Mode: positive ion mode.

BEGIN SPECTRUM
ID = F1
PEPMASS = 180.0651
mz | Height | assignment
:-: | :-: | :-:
105.0328 | 999 | C7H5O+ (C2H5NO2 lost)
106.0359 | 101 | 
163.0619 | 44 | 
180.0635 | 150 | C9H10NO3+ (precursor)
END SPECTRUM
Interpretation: The ion is C9H10NO3+. This scan alone may not settle the call. RT 1.7 min.

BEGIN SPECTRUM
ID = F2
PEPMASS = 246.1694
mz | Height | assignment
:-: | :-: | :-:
85.0275 | 672 | C4H5O2+
99.0048 | 39 | 
106.9876 | 41 | 
128.9654 | 51 | 
130.0613 | 98 | 
131.9265 | 39 | 
141.0939 | 50 | 
144.1030 | 76 | 
158.0178 | 40 | 
184.1529 | 46 | 
187.0933 | 65 | 
218.9565 | 47 | 
236.9572 | 42 | 
246.1695 | 999 | C12H24NO4+ (precursor)
END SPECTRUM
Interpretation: Best ion formula, uncertain: C12H24NO4+. RT 1.7 min.

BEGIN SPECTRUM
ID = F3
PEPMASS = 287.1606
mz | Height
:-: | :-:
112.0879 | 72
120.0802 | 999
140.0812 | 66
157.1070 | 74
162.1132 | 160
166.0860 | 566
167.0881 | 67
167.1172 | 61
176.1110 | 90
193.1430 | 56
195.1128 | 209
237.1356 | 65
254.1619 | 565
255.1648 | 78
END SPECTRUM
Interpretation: By mass alone: 167.1172 C9H15N2O+, 166.0860 C9H12NO2+, 140.0812 C6H10N3O+, 120.0802 C8H10N+. Often a marker: 120.0802 (phenylalanine immonium); isomers are possible. RT 1.7 min.

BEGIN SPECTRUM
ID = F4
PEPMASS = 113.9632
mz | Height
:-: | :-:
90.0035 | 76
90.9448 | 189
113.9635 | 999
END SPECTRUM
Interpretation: Likely inorganic or metal-containing ion. This scan alone may not settle the call. RT 1.8 min.

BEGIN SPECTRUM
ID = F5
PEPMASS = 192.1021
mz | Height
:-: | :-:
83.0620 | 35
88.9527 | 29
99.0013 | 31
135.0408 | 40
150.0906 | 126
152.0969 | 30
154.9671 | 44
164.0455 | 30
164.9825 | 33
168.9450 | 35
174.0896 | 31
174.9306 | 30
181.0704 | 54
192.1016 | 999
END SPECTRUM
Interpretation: Best ion formula, uncertain: C11H14NO2+. RT 2.0 min.

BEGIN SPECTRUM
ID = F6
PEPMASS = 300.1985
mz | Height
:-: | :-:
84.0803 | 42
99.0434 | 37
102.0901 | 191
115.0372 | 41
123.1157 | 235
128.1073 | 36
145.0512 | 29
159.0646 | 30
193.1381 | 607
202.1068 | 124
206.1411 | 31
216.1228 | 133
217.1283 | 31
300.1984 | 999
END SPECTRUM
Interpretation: By mass alone: 99.0434 C5H7O2+, 84.0803 C5H10N+. RT 2.1 min.

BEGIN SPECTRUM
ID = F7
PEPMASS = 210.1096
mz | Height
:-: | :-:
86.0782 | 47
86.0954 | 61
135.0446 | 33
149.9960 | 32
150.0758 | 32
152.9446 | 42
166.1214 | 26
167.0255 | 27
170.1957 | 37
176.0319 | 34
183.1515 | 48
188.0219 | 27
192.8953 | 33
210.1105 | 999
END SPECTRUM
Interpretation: Best ion formula, uncertain: C9H17NNaO3+. This scan alone may not settle the call. RT 2.1 min.

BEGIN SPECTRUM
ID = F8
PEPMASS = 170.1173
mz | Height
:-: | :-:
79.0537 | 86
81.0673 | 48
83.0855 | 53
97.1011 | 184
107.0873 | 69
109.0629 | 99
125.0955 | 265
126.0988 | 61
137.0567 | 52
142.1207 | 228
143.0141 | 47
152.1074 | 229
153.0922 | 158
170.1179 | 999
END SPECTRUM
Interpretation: The ion is C9H16NO2+. This scan alone may not settle the call. RT 2.1 min.

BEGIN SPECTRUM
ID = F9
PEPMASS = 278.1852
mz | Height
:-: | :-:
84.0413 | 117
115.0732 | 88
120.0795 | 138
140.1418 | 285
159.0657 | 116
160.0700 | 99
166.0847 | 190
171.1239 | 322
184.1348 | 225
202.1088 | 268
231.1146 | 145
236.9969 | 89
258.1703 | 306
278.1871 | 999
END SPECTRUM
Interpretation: No confident match or formula. RT 2.2 min.

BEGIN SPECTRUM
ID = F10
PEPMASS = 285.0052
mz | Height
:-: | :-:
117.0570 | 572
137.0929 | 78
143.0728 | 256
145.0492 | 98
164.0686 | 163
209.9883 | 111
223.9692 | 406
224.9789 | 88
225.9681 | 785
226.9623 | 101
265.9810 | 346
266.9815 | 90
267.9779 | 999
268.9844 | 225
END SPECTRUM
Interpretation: Losses from the precursor: NH3 to 267.9779. RT 2.2 min.

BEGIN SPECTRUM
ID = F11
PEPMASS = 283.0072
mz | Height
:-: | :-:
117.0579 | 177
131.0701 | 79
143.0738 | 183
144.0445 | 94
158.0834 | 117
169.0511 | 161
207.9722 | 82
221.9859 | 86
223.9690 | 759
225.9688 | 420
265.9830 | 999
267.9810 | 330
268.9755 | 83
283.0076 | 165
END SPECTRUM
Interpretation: Best ion formula, uncertain: C11H12BrN2O2+. This scan alone may not settle the call. RT 2.2 min.

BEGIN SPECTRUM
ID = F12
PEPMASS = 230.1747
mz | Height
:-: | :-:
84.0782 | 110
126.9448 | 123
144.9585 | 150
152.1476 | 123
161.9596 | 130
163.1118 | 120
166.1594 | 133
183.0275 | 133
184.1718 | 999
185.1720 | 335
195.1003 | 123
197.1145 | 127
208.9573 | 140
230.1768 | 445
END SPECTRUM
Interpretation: Best ion formula, uncertain: C12H24NO3+. RT 2.3 min.

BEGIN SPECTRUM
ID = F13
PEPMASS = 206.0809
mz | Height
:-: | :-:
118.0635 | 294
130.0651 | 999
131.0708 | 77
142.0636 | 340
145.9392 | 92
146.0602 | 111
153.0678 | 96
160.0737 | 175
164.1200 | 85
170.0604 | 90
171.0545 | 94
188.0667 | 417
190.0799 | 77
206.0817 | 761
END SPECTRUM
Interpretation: The ion is C11H12NO3+. This scan alone may not settle the call. RT 2.4 min.

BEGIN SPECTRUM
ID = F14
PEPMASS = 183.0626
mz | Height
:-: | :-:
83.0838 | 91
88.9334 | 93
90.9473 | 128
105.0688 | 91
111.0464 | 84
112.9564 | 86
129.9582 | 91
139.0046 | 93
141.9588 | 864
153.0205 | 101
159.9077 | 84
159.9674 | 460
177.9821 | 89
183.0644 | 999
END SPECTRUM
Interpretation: Likely inorganic or metal-containing ion. This scan alone may not settle the call. RT 2.5 min.

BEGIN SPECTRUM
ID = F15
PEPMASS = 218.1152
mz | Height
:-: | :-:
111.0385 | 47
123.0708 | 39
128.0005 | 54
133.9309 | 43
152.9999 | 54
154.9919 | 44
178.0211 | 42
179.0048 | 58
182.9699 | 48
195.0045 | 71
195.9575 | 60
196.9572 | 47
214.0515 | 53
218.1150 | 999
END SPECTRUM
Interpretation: Best ion formula, uncertain: C11H17NNaO2+. Another ion of the same compound would help confirm this. RT 2.5 min.

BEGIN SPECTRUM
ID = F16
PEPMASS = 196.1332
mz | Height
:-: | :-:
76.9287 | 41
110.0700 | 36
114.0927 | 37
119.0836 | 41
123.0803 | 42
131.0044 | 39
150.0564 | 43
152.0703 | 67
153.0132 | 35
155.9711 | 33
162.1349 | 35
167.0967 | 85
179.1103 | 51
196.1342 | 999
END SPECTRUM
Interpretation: By mass alone: 152.0703 C8H10NO2+, 123.0803 C8H11O+. RT 2.6 min.

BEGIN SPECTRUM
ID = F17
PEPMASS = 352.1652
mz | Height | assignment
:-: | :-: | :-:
82.0251 | 88 | 
107.0533 | 116 | 
120.0805 | 999 | C8H10N+
132.0797 | 107 | C9H10N+
146.0594 | 88 | C9H8NO+
171.0841 | 86 | 
175.1154 | 88 | 
179.0061 | 95 | 
188.0697 | 322 | C11H10NO2+
205.0940 | 188 | 
264.0094 | 125 | 
269.0731 | 174 | 
296.1285 | 88 | 
352.1663 | 364 | C20H22N3O3+ (precursor)
END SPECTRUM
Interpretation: Tentatively H-phe-trp-oh, NC(Cc1ccccc1)C(=O)NC(Cc1c[nH]c2ccccc12)C(=O)O or a related isomer (C20H21N3O3, [M+H]+). Class: Carboxylic acids and derivatives. RT 2.6 min.
Possible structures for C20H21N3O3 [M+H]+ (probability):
  H-phe-trp-oh, NC(Cc1ccccc1)C(=O)NC(Cc1c[nH]c2ccccc12)C(=O)O 0.34
  something else 0.66

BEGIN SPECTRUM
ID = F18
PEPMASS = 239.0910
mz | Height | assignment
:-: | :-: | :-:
147.0777 | 44 | 
161.0603 | 25 | 
165.0524 | 44 | 
175.0754 | 23 | C11H11O2+ (CH2O2 + H2O lost)
179.0709 | 487 | 
180.0721 | 52 | 
193.0854 | 519 | C11H13O3+ (CH2O2 lost)
194.0917 | 38 | 
221.0798 | 118 | C12H13O4+ (H2O lost)
222.0797 | 24 | 
239.0913 | 999 | C12H15O5+ (precursor)
END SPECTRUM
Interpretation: C12H15O5+; most likely C12H14O5 as [M+H]+. No structure assigned. This scan alone may not settle the call. RT 2.6 min.
Possible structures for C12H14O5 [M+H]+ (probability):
  3-carboxy-4-methyl-5-propylene-2-furanpropanoic acid, CC=Cc1oc(CCC(=O)O)c(C(=O)O)c1C 0.32
  3,4-dimethyl-5-carboxyethyl-2-furanacrylic acid, Cc1c(C=CC(=O)O)oc(CCC(=O)O)c1C 0.13
  CC1=CC(=O)C(CC(=O)O)(CC(=O)O)C(C)=C1 0.03
  CC1=CC=C(C)C(CC(=O)O)(CC(=O)O)C1=O 0.03
  something else 0.49

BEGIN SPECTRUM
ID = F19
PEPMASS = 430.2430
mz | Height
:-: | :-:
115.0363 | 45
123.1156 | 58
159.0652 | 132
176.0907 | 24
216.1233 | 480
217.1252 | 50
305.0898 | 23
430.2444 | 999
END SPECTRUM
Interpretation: Best ion formula, uncertain: C21H36NO8+. This scan alone may not settle the call. RT 2.7 min.

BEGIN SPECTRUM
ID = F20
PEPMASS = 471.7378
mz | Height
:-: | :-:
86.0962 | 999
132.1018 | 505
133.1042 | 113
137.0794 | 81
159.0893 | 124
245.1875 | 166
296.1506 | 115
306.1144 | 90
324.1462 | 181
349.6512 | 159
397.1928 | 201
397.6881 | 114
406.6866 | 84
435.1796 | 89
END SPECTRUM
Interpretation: By mass alone: 132.1018 C6H14NO2+, 86.0962 C5H12N+. Often a marker: 86.0962 (leucine or isoleucine immonium); isomers are possible. RT 2.8 min.

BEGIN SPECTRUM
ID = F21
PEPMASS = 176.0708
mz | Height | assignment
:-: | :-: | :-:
84.9647 | 57 | 
103.0413 | 54 | 
117.9542 | 40 | 
120.0212 | 51 | 
125.0021 | 40 | 
125.0507 | 46 | 
126.9963 | 59 | 
130.0652 | 927 | C9H8N+ (CH2O2 lost)
132.0044 | 47 | 
139.0757 | 64 | 
152.0568 | 74 | 
154.0554 | 61 | 
162.0467 | 51 | 
176.0700 | 999 | C10H10NO2+ (precursor)
END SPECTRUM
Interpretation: C10H10NO2+; most likely C10H9NO2 as [M+H]+. No structure assigned. RT 2.8 min.
Possible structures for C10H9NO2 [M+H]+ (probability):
  Indole-3-acetic acid, O=C(O)Cc1c[nH]c2ccccc12 0.13
  something else 0.87

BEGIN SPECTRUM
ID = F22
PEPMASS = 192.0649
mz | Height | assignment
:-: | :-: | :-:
94.0651 | 229 | C6H8N+ (C4H2O3 lost)
104.0518 | 141 | 
109.0654 | 93 | C7H9O+ (C3HNO2 lost)
118.0665 | 124 | 
120.0424 | 98 | 
132.0444 | 131 | C8H6NO+ (C2H4O2 lost)
145.1004 | 95 | 
146.0590 | 999 | C9H8NO+ (CH2O2 lost)
147.0663 | 143 | 
149.0107 | 98 | 
150.0546 | 629 | C8H8NO2+ (C2H2O lost)
164.0709 | 124 | C9H10NO2+ (CO lost)
174.0564 | 303 | 
192.0642 | 966 | C10H10NO3+ (precursor)
END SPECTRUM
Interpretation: C10H10NO3+; most likely C10H9NO3 as [M+H]+. No structure assigned. This scan alone may not settle the call. RT 2.9 min.
Possible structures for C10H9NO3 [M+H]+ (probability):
  (2-oxo-2,3-dihydro-1H-indol-3-yl)acetic acid, O=C(O)CC1C(O)=Nc2ccccc21 0.07
  5-hydroxyindole-3-acetic acid, O=C(O)Cc1c[nH]c2ccc(O)cc12 0.05
  something else 0.88

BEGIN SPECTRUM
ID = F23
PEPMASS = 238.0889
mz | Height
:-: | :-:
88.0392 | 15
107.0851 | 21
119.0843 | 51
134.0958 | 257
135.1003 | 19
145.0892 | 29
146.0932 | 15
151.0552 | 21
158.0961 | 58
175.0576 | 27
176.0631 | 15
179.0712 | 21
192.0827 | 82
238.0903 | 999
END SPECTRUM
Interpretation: Losses from the precursor: CH2O2 to 192.0827. By mass alone: 158.0961 C11H12N+, 134.0958 C9H12N+, 107.0851 C8H11+, 88.0392 C3H6NO2+. RT 2.9 min.

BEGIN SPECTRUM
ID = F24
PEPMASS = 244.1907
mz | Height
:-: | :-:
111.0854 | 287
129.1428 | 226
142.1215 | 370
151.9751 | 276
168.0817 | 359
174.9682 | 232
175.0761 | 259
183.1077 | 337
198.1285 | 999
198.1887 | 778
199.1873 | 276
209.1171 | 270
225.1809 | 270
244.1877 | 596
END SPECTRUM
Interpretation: Best ion formula, uncertain: C13H26NO3+. Some main peaks are unassigned, so the spectrum may be mixed. RT 2.9 min.

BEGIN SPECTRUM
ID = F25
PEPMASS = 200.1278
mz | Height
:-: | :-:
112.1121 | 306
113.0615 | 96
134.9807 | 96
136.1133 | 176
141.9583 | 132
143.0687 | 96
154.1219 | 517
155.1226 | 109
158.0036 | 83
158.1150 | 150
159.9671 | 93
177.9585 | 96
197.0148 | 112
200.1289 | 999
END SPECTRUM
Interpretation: The ion is C10H18NO3+. RT 3.0 min.

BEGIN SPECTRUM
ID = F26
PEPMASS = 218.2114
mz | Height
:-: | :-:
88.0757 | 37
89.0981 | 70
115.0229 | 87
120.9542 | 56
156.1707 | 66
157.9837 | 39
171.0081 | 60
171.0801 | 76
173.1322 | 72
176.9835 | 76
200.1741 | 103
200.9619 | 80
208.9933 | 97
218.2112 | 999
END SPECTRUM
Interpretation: The ion is C12H28NO2+. This scan alone may not settle the call. RT 3.0 min.

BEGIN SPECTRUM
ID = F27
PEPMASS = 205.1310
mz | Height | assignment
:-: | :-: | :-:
158.9581 | 8 | 
178.1203 | 194 | C9H17NNaO+ (HCN lost)
179.1239 | 25 | 
196.1307 | 26 | 
205.1309 | 999 | C10H18N2NaO+ (precursor)
END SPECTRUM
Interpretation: Best ion formula, uncertain: C10H18N2NaO+. RT 3.1 min.

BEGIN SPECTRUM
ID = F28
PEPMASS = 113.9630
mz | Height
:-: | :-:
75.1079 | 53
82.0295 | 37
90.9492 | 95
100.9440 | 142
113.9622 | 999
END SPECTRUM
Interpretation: Likely inorganic or metal-containing ion. RT 3.1 min.

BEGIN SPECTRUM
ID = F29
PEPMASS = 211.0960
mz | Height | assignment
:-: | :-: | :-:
105.0319 | 230 | 
116.9679 | 69 | 
126.9992 | 79 | 
135.0515 | 82 | 
145.0139 | 87 | 
149.0594 | 999 | C9H9O2+ (C2H6O2 lost)
150.0633 | 104 | 
153.0535 | 99 | C8H9O3+ (C3H6O lost)
168.9458 | 134 | 
177.0196 | 69 | 
180.9059 | 84 | 
186.1553 | 114 | 
189.9944 | 84 | 
207.0194 | 96 | 
END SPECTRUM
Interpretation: C11H15O4+; most likely C11H14O4 as [M+H]+. No structure assigned. RT 3.1 min.
Possible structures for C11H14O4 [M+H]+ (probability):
  2-(2-Hydroxyethoxy)ethyl benzoate, O=C(OCCOCCO)c1ccccc1 0.29
  something else 0.71

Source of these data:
Species: Homo sapiens
Instrument: maXis 4G
Preparation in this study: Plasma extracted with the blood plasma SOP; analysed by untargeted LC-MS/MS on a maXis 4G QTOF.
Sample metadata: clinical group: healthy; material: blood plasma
Project: Nobel twin study blood plasma
MassIVE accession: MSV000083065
